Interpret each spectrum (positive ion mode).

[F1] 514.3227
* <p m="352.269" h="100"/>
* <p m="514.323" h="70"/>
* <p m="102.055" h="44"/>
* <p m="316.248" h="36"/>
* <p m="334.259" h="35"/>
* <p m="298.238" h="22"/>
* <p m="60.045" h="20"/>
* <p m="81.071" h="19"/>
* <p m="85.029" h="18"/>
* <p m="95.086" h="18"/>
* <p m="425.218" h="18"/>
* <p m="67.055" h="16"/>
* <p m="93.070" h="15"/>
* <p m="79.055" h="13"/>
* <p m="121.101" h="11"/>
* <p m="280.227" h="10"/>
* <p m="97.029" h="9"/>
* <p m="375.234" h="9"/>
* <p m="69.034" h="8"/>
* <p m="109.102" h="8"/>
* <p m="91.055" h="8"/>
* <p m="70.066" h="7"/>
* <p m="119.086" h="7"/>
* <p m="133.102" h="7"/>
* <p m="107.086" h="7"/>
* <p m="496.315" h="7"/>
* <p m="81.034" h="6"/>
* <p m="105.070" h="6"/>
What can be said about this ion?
Neutral losses: C6H10O5 to 352.269, C6H12O6 to 334.259. By mass alone: 133.102 C10H13+, 121.101 C9H13+, 119.086 C9H11+, 109.102 C8H13+, 107.086 C8H11+, 105.070 C8H9+, 102.055 C4H8NO2+, 97.029 C5H5O2+, 95.086 C7H11+, 93.070 C7H9+, 91.055 C7H7+, 85.029 C4H5O2+. Collision energy 27.5.

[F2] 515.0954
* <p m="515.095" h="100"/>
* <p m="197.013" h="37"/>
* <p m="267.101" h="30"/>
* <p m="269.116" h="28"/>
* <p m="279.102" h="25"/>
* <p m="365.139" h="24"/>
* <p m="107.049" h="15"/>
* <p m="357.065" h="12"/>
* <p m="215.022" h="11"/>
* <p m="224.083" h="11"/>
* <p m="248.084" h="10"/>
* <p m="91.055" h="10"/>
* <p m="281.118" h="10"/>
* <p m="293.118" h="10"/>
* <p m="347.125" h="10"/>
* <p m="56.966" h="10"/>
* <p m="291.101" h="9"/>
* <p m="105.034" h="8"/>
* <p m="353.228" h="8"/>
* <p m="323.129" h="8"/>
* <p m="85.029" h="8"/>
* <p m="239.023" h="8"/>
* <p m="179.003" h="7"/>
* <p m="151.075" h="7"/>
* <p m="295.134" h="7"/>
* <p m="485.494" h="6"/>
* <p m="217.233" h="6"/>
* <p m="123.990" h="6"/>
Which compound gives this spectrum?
By mass alone: 107.049 C7H7O+, 85.029 C4H5O2+. Collision energy 27.5.

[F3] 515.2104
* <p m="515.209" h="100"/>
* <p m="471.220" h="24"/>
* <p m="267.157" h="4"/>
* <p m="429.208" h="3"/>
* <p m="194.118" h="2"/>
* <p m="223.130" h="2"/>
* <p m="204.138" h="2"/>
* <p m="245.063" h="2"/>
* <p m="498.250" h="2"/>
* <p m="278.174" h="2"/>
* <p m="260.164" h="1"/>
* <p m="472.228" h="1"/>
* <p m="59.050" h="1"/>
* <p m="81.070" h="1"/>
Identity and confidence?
C22H36NaO12+; most likely C22H36O12 as [M+Na]+. No structure assigned. Confidence 0.72. Collision energy 27.5.
Peak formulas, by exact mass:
59.050: C3H7O+
81.070: C6H9+
223.130: C11H20NaO3+
245.063: C8H14NaO7+
267.157: C13H24NaO4+
429.208: C19H34NaO9+
471.220: C21H36NaO10+
515.209: C22H36NaO12+ (precursor)

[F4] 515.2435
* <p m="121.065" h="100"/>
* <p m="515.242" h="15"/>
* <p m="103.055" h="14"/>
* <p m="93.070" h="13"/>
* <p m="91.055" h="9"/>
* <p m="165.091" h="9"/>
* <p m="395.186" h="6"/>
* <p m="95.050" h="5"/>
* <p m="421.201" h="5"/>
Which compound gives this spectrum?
By mass alone: 121.065 C8H9O+, 103.055 C8H7+, 95.050 C6H7O+, 93.070 C7H9+, 91.055 C7H7+. Collision energy 27.5.

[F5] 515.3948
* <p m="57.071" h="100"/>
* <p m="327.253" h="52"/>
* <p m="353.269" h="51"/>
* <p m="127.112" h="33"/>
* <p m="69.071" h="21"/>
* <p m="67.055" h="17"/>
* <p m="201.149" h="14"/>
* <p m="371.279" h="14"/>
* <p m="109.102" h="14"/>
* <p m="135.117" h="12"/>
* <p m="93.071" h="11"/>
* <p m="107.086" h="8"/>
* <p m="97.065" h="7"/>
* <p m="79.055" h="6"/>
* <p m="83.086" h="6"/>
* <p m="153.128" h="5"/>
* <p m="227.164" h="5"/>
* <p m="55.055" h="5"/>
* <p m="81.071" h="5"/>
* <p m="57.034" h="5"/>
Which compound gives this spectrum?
Best ion formula, uncertain: C29H55O7+. Collision energy 27.5.
Peak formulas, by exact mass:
55.055: C4H7+
57.034: C3H5O+
57.071: C4H9+
67.055: C5H7+
69.071: C5H9+
79.055: C6H7+
81.071: C6H9+
83.086: C6H11+
93.071: C7H9+
97.065: C6H9O+
107.086: C8H11+
109.102: C8H13+
127.112: C8H15O+
135.117: C10H15+
153.128: C10H17O+
201.149: C11H21O3+
227.164: C13H23O3+
327.253: C19H35O4+
353.269: C21H37O4+
371.279: C21H39O5+

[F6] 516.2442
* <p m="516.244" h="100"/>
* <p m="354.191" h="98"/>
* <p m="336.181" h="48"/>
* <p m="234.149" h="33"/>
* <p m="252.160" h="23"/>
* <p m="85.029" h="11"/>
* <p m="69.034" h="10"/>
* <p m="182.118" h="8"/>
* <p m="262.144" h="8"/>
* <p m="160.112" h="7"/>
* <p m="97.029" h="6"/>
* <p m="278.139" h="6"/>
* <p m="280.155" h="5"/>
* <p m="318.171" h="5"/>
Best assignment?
C24H38NO11+; most likely C24H37NO11 as [M+H]+. No structure assigned. Confidence 0.83. Collision energy 27.5.
Peak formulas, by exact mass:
69.034: C4H5O+
85.029: C4H5O2+
97.029: C5H5O2+
160.112: C11H14N+
182.118: C10H16NO2+
234.149: C14H20NO2+
252.160: C14H22NO3+
262.144: C15H20NO3+
278.139: C15H20NO4+
280.155: C15H22NO4+
318.171: C18H24NO4+
336.181: C18H26NO5+
354.191: C18H28NO6+
516.244: C24H38NO11+ (precursor)

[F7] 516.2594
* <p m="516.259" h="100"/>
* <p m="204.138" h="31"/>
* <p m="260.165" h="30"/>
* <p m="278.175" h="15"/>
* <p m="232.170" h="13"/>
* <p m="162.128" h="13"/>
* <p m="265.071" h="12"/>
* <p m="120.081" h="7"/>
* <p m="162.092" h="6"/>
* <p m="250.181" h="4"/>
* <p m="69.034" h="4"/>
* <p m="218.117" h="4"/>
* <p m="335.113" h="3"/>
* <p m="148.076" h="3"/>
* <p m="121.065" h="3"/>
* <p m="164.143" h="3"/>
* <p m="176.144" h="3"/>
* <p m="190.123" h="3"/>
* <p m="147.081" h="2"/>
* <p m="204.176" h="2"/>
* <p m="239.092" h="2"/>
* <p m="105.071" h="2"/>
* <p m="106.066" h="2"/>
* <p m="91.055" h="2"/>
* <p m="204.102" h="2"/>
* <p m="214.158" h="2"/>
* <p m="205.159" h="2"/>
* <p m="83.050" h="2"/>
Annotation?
C28H38NO8+; most likely C28H37NO8 as [M+H]+. No structure assigned. Confidence 0.84. Collision energy 27.5.
Peak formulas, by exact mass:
69.034: C4H5O+
83.050: C5H7O+
91.055: C7H7+
105.071: C8H9+
106.066: C7H8N+
120.081: C8H10N+
121.065: C8H9O+
147.081: C10H11O+
148.076: C9H10NO+
162.092: C10H12NO+
162.128: C11H16N+
164.143: C11H18N+
176.144: C12H18N+
190.123: C12H16NO+
204.102: C12H14NO2+
204.138: C13H18NO+
204.176: C14H22N+
205.159: C14H21O+
214.158: C15H20N+
218.117: C13H16NO2+
232.170: C15H22NO+
239.092: C12H15O5+
250.181: C15H24NO2+
260.165: C16H22NO2+
265.071: C13H13O6+
278.175: C16H24NO3+
335.113: C17H19O7+
516.259: C28H38NO8+ (precursor)

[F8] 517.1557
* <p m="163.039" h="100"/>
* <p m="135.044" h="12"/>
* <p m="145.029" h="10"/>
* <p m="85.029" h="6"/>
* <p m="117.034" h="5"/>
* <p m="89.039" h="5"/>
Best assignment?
Tentatively O=C(C=Cc1ccc(OC2OC(CO)C(O)C(O)C2O)c(O)c1)OC1CC(O)(C(=O)O)CC(O)C1O or a related isomer (C22H28O14, [M+H]+). Confidence 0.52. Collision energy 27.5.
Ranked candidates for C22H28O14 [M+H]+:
O=C(C=Cc1ccc(OC2OC(CO)C(O)C(O)C2O)c(O)c1)OC1CC(O)(C(=O)O)CC(O)C1O, p=0.13
4-O-(4-O-glucopyranosylcaffeoyl)quinic acid, O=C(C=Cc1ccc(OC2OC(CO)C(O)C(O)C2O)c(O)c1)OC1C(O)CC(O)(C(=O)O)CC1O, p=0.06
none of these, p=0.81
Peak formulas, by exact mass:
85.029: C4H5O2+
89.039: C7H5+
117.034: C8H5O+
135.044: C8H7O2+
145.029: C9H5O2+
163.039: C9H7O3+

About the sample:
Study organism: Stemona japonica
Mass spectrometer: Q Exactive
Project: Reference metabolome of Stemona japonica, several tissues, redundant spectra removed
